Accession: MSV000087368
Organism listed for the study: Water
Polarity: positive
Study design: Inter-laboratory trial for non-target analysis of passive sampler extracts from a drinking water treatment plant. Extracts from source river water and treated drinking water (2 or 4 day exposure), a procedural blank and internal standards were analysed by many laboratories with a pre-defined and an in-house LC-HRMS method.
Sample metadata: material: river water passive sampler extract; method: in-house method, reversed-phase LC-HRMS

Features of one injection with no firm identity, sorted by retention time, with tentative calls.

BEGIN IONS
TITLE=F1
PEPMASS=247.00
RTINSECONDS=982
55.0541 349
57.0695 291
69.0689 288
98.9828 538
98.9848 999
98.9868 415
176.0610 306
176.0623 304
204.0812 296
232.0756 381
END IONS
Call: Fragments with one fitting formula: 55.0541 C4H7+. No confident formula. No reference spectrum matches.

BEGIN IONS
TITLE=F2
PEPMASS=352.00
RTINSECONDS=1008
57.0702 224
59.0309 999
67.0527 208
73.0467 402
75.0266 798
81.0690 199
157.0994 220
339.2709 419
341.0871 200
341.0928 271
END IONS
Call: Fragments with one fitting formula: 57.0702 C4H9+. No confident formula. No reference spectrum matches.

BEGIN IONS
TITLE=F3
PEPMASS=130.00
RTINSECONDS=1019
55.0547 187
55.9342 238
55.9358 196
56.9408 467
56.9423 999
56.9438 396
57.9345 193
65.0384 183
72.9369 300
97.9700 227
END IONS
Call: No confident formula. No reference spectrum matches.
